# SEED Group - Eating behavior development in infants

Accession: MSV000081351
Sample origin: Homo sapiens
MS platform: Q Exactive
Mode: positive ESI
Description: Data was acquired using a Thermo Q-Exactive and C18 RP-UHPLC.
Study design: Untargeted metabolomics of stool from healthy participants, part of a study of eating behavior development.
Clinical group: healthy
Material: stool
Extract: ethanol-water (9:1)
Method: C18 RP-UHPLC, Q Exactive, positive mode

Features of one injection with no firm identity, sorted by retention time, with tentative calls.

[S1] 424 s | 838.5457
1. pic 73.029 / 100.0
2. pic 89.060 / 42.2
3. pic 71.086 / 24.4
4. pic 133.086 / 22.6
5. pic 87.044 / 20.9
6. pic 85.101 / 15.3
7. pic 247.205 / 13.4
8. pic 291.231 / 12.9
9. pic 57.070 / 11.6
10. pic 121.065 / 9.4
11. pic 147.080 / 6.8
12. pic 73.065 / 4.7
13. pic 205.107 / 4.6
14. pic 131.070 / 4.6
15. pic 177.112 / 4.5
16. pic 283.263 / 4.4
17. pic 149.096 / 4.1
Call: Tentatively CCCCCCCCCc1ccc(OCCOCCOCCOCCOCCOCCOCCOCCOCCOCCOCCOCCOCC(=O)OC)cc1 or a related isomer (C42H76O15, [M+NH4]+).
Peak assignments: 291.231 C19H31O2+ | 283.263 C18H35O2+ | 247.205 C17H27O+ | 205.107 C9H17O5+ | 177.112 C8H17O4+ | 149.096 C10H13O+ | 147.080 C10H11O+ | 131.070 C6H11O3+ | 121.065 C8H9O+ | 89.060 C4H9O2+ | 87.044 C4H7O2+ | 85.101 C6H13+ | 73.065 C4H9O+ | 73.029 C3H5O2+ | 71.086 C5H11+ | 57.070 C4H9+
Chance of each structure for C42H76O15 [M+NH4]+: CCCCCCCCCc1ccc(OCCOCCOCCOCCOCCOCCOCCOCCOCCOCCOCCOCCOCCC(=O)O)cc1 (20%) | CCCCCCCCCc1ccc(OCCOCCOCCOCCOCCOCCOCCOCCOCCOCCOCCOCCOCCOC=O)cc1 (in silico) (13%) | CCCCCCCCCc1ccc(OCCOCCOCCOCCOCCOCCOCCOCCOCCOCCOCCOCCOCC(=O)OC)cc1 (5%) | none of these (62%)

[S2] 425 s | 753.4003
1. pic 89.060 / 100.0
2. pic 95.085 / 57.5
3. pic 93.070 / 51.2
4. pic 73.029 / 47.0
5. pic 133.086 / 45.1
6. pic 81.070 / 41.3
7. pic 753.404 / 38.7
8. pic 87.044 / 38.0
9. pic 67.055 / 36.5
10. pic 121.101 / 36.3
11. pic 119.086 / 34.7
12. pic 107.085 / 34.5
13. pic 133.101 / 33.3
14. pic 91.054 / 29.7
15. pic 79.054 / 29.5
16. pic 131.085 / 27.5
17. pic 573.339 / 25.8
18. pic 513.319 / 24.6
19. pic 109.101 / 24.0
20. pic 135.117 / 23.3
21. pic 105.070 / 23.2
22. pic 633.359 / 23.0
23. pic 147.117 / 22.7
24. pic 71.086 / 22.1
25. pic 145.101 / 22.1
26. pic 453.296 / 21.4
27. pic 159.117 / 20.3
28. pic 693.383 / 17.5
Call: Precursor loses C2H4O2 to 693.383, C6H12O6 to 573.339. Fragments with one fitting formula: 159.117 C12H15+, 147.117 C11H15+, 145.101 C11H13+, 135.117 C10H15+, 131.085 C10H11+, 121.101 C9H13+, 119.086 C9H11+, 109.101 C8H13+, 107.085 C8H11+, 105.070 C8H9+, 95.085 C7H11+, 93.070 C7H9+, 91.054 C7H7+, 89.060 C4H9O2+, 87.044 C4H7O2+, 81.070 C6H9+, 79.054 C6H7+, 73.029 C3H5O2+, 71.086 C5H11+, 67.055 C5H7+. No confident formula. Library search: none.

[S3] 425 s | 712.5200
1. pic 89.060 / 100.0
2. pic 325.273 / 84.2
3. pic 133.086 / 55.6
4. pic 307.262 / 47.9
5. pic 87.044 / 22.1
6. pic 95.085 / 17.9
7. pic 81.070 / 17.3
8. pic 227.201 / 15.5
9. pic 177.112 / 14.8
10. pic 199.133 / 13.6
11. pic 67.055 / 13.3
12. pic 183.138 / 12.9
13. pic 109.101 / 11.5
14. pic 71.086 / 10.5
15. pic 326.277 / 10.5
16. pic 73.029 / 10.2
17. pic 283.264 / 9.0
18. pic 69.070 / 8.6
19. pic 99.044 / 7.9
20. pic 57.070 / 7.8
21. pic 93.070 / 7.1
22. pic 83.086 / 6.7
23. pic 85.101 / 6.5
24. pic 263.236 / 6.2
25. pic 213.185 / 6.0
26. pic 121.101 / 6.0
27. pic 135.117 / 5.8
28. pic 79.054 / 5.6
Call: Likely formula C36H70O12 ([M+NH4]+, ion C36H74NO12+). This scan alone may not settle the call.
Peak assignments: 325.273 C20H37O3+ | 307.262 C20H35O2+ | 283.264 C18H35O2+ | 263.236 C18H31O+ | 227.201 C14H27O2+ | 213.185 C13H25O2+ | 199.133 C11H19O3+ | 183.138 C11H19O2+ | 177.112 C8H17O4+ | 135.117 C10H15+ | 121.101 C9H13+ | 109.101 C8H13+ | 99.044 C5H7O2+ | 95.085 C7H11+ | 93.070 C7H9+ | 89.060 C4H9O2+ | 87.044 C4H7O2+ | 85.101 C6H13+ | 83.086 C6H11+ | 81.070 C6H9+ | 79.054 C6H7+ | 73.029 C3H5O2+ | 71.086 C5H11+ | 69.070 C5H9+ | 67.055 C5H7+ | 57.070 C4H9+
